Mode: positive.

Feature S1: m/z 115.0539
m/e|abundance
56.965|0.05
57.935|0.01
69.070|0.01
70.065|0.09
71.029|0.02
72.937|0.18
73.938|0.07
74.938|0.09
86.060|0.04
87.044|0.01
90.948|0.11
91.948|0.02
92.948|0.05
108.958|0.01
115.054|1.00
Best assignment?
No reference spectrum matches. No confident formula. Eluted at 4.3 min.

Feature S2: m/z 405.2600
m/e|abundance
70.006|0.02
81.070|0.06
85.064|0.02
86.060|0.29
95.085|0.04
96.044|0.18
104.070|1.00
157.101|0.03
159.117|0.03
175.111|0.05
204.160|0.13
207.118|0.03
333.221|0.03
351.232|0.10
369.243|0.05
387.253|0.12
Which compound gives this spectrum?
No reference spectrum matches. Ranked ion formulas (unconfirmed): C19H37N2O7+, score 0.25. Low-mass fragments fit 104.070 C4H10NO2+, 96.044 C5H6NO+, 86.060 C4H8NO+, 81.070 C6H9+. Eluted at 4.4 min.

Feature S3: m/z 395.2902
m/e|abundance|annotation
55.055|0.04|
58.066|0.05|C3H8N+
67.055|0.17|C5H7+
69.070|0.04|C5H9+
70.065|1.00|C4H8N+
81.070|0.16|C6H9+
87.092|0.47|C4H11N2+
88.076|0.20|C4H10NO+
95.085|0.04|C7H11+
105.070|0.04|
107.086|0.04|C8H11+
109.101|0.05|C8H13+
119.085|0.05|C9H11+
121.102|0.05|C9H13+
123.117|0.03|
129.070|0.04|
133.102|0.03|
135.081|0.04|
147.081|0.05|C10H11O+
147.117|0.04|C11H15+
151.076|0.04|
157.101|0.04|C12H13+
159.118|0.04|
163.075|0.03|
175.075|0.04|
175.111|0.06|C12H15O+
245.191|0.07|
255.174|0.03|
273.185|0.04|
330.240|0.25|
359.269|0.46|C22H35N2O2+ (loss of 2 H2O)
377.278|0.52|C22H37N2O3+ (loss of H2O)
395.292|0.34|C22H39N2O4+ (precursor)
Which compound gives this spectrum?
Likely formula C22H38N2O4 ([M+H]+, ion C22H39N2O4+). Confidence 0.83. Eluted at 4.5 min.

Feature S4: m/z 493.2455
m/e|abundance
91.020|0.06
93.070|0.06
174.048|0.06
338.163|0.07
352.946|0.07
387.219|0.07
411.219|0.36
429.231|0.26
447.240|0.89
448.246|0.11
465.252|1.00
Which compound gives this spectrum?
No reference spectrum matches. No confident formula. Precursor loses CO to 465.252, CH2O2 to 447.240, CH2O2 + H2O to 429.231. Low-mass fragments fit 93.070 C7H9+. Eluted at 4.5 min.

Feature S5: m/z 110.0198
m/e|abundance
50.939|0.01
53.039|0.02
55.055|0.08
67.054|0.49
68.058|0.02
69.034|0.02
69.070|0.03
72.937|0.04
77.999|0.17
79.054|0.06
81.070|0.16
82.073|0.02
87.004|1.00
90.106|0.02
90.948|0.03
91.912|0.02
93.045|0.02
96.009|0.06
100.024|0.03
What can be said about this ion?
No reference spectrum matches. No confident formula. Eluted at 4.4 min.

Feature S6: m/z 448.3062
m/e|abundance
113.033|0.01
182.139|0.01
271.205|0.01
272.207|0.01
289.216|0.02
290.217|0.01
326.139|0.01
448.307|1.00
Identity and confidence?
The ion is C26H42NO5+. A better scan would help confirm this. Eluted at 4.4 min.

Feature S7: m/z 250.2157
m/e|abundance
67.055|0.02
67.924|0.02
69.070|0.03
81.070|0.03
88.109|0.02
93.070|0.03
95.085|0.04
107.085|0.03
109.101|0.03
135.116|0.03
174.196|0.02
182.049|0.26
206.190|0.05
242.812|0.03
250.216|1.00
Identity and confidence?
The ion is C16H28NO+. A better scan would help confirm this. Eluted at 4.3 min.

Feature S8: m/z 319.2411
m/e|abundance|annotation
67.055|0.01|
81.070|0.03|C6H9+
83.085|0.01|
91.054|0.01|
93.070|0.01|
95.085|0.03|C7H11+
105.069|0.02|C8H9+
107.085|0.02|
109.101|0.02|
119.086|0.01|
121.101|0.02|
131.085|0.01|
135.116|0.01|
143.085|0.01|
155.085|0.02|C12H11+
157.101|0.03|C12H13+
159.116|0.05|C12H15+
169.101|0.01|
171.117|0.01|
181.101|0.03|C14H13+
183.116|0.01|
195.116|0.01|
197.133|0.01|
205.919|0.01|
209.132|0.43|C16H17+
210.135|0.04|
211.148|0.04|C16H19+
213.165|0.01|
223.148|0.10|C17H19+ (loss of C7H12)
235.148|0.01|
237.163|0.05|C18H21+ (loss of C6H10)
249.163|0.02|C19H21+ (loss of C5H10)
263.178|0.06|
277.195|0.03|C21H25+ (loss of C3H6)
319.241|1.00|C24H31+ (precursor)
What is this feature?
Ion formula probably C24H31+. A better scan would help confirm this. Confidence 0.61. Eluted at 4.3 min.

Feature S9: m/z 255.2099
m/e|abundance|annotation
81.070|0.04|C6H9+
91.909|0.02|
91.914|0.02|
95.085|0.05|C7H11+
105.069|0.09|C8H9+
107.085|0.03|C8H11+
109.101|0.03|C8H13+
119.085|0.05|C9H11+
121.101|0.04|C9H13+
131.085|0.03|C10H11+
143.086|0.03|C11H11+
145.101|0.13|C11H13+
147.117|0.11|C11H15+
157.100|0.02|C12H13+ (loss of C7H14)
159.116|0.18|C12H15+ (loss of C7H12)
173.132|0.14|C13H17+ (loss of C6H10)
185.132|0.03|C14H17+ (loss of C5H10)
187.150|0.02|
199.147|0.04|C15H19+ (loss of C4H8)
237.164|0.02|
255.210|1.00|C19H27+ (precursor)
Best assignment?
[M+H-2H2O]+ of C19H30O2; a weak lead is androst-5-en-3beta,17beta-diol, CC12CCC(O)CC1=CCC1C2CCC2(C)C(O)CCC12 or something close to it. Likely class: Steroids and steroid derivatives. Confidence 0.54. Eluted at 4.6 min.
Candidates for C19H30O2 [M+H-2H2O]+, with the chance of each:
  androst-5-en-3beta,17beta-diol, CC12CCC(O)CC1=CCC1C2CCC2(C)C(O)CCC12: 0.19
  CC12C=CCC1C1C(O)CC3CC(O)CCC3(C)C1CC2: 0.13
  Cetadiol, CC12CCC3C(CC=C4CC(O)CCC43C)C1CC(O)C2: 0.05
  something else: 0.63

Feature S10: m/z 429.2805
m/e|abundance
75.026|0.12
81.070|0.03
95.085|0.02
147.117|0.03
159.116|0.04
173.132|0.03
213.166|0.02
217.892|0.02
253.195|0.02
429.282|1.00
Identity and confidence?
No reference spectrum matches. Ranked ion formulas (unconfirmed): C27H41O2S+, score 0.31. Low-mass fragments fit 173.132 C13H17+, 159.116 C12H15+, 147.117 C11H15+, 95.085 C7H11+, 81.070 C6H9+. Eluted at 4.4 min.

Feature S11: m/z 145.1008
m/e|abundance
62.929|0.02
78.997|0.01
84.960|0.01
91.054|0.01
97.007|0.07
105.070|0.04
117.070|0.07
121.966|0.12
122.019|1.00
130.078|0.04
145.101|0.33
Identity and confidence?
The ion is C11H13+. A better scan would help confirm this. Some main peaks are unassigned, so the spectrum may be mixed. Eluted at 4.4 min.

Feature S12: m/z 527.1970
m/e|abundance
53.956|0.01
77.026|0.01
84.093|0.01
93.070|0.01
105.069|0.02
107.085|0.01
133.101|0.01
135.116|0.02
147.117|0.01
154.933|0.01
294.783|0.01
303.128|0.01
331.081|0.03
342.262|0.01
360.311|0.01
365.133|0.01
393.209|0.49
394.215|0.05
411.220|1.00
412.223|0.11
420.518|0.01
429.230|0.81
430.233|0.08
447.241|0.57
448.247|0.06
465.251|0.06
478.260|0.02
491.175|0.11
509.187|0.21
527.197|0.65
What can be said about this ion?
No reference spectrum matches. No confident formula. Precursor loses H2O to 509.187, 2 H2O to 491.175, SO3 to 447.241. Eluted at 4.3 min.

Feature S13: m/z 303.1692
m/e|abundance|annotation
95.085|0.01|
124.076|0.06|C7H10NO+
134.096|0.01|
148.076|0.06|C9H10NO+
166.086|0.16|C9H12NO2+
180.101|0.09|C10H14NO2+
202.123|0.01|
214.110|0.01|
215.116|0.04|
215.153|0.01|
226.122|0.02|
228.125|0.05|
229.132|0.02|
230.141|0.06|
243.149|1.00|C15H19N2O+ (loss of C2H4O2)
244.152|0.07|
257.164|0.01|
267.148|0.03|
285.159|0.05|C17H21N2O2+ (loss of H2O)
285.186|0.01|
303.169|0.93|C17H23N2O3+ (precursor)
Best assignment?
[M+H]+ of C17H22N2O3; a weak lead is CCC1=C(C)C(=O)NC1=Cc1[nH]c(C)c(CCC(=O)O)c1C or something close to it. Likely class: Tetrapyrroles and derivatives. Confidence 0.52. Eluted at 4.5 min.
Candidates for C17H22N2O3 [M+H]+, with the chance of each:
  CCC1=C(C)C(=O)NC1=Cc1[nH]c(C)c(CCC(=O)O)c1C: 0.29
  CCC1=C(CC)C(=Cc2[nH]cc(CCC(=O)O)c2C)NC1=O: 0.05
  CCC1=C(C)C(=O)NC1=Cc1cc(C)c(CCCC(=O)O)[nH]1: 0.04
  something else: 0.62

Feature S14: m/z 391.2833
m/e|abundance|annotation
55.055|0.06|C4H7+
67.054|0.05|C5H7+
81.070|0.18|C6H9+
93.070|0.06|C7H9+
95.086|0.22|C7H11+
105.070|0.06|C8H9+
107.086|0.11|C8H11+
109.101|0.08|C8H13+
119.085|0.11|C9H11+
121.101|0.07|C9H13+
133.101|0.30|C10H13+
135.117|0.20|C10H15+
145.101|0.29|C11H13+
147.117|0.23|C11H15+
149.132|0.07|C11H17+
157.101|0.06|C12H13+
159.116|0.18|C12H15+
161.132|0.19|C12H17+
173.133|0.08|C13H17+
175.148|0.06|C13H19+
177.163|0.06|C13H21+
185.133|0.09|C14H17+
189.164|0.07|C14H21+
193.123|0.08|C12H17O2+
199.148|0.05|C15H19+
201.163|0.10|C15H21+
213.164|0.08|C16H21+
227.144|0.07|
245.152|0.09|
309.255|0.33|
319.242|0.17|C24H31+ (loss of H8O4)
337.252|0.37|C24H33O+ (loss of 3 H2O)
355.262|1.00|C24H35O2+ (loss of 2 H2O)
356.263|0.06|
372.260|0.06|
373.271|0.11|
Which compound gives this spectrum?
Likely formula C24H38O4 ([M+H]+, ion C24H39O4+). Likely class: Steroids and steroid derivatives. Confidence 0.90. Eluted at 4.3 min.
Candidates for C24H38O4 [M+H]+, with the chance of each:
  Apocholic acid, CC(CCC(=O)O)C1CCC2=C3CCC4CC(O)CCC4(C)C3CC(O)C21C: 0.30
  CC(CCC(=O)O)C1CCC2C3CCC4CCCCC4(C)C3C(=O)C(O)C12C: 0.08
  3beta-Hydroxy-11-oxo-5beta-cholan-24-oic Acid, CC(CCC(=O)O)C1CCC2C3CCC4CC(O)CCC4(C)C3C(=O)CC12C: 0.06
  3a,7k-chenodeoxy-cholic-acid, CC(CCC(=O)O)C1CCC2C3C(=O)CC4CC(O)CCC4(C)C3CCC12C: 0.04
  something else: 0.52

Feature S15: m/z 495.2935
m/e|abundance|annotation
59.000|0.05|
91.913|0.10|
99.044|0.08|C5H7O2+
127.039|0.06|C6H7O3+
147.116|0.13|C11H15+
267.173|0.44|C19H23O+
285.184|0.34|C19H25O2+
303.194|1.00|C19H27O3+
441.270|0.07|
495.293|0.30|C27H43O8+ (precursor)
Identity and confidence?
Likely formula C27H42O8 ([M+H]+, ion C27H43O8+). Likely class: Steroids and steroid derivatives. A better scan would help confirm this. Confidence 0.81. Eluted at 4.3 min.

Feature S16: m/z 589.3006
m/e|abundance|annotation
60.966|0.04|
67.900|0.04|
71.101|0.03|
94.020|0.04|
173.047|0.04|
195.087|0.04|C8H11N4O2+
209.060|0.06|C14H9O2+
246.255|0.05|
297.124|0.07|C17H17N2O3+
299.140|0.10|C17H19N2O3+
301.153|0.06|
333.184|0.07|C23H25O2+
346.192|0.33|C22H24N3O+
348.206|0.40|C22H26N3O+
392.195|0.17|C23H26N3O3+
405.208|0.08|
406.211|0.30|C24H28N3O3+
421.233|0.18|C22H33N2O6+
464.217|1.00|C26H30N3O5+
465.223|0.41|
466.229|0.10|
472.863|0.05|
589.304|0.19|C33H41N4O6+ (precursor)
What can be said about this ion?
Likely formula C33H40N4O6 ([M+H]+, ion C33H41N4O6+). Likely class: Tetrapyrroles and derivatives. Confidence 0.82. Eluted at 4.3 min.
Candidates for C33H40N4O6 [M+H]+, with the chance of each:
  CC=C1C(=CC2=NC(=Cc3[nH]c(CC4NC(=O)C(CC)=C4C)c(C)c3CCC(=O)O)C(CCC(=O)O)=C2C)NC(=O)C1C (in silico): 0.10
  something else: 0.90

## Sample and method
Sample origin: Mus musculus
Acquired on: Q Exactive
Study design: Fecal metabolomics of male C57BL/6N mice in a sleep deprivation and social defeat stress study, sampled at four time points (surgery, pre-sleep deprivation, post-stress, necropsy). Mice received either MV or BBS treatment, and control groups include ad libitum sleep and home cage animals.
Time: pre sleep deprivation
Extract: methanol-water (1:1)
Latitude and longitude as deposited: 42.06 N, 87.67 W
Sleep: sleep deprivation
Strain: C57BL/6N
Material: stool
Method: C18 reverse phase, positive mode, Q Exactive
Treatment: BBS (control)
Dataset: ONR Primary - Stool
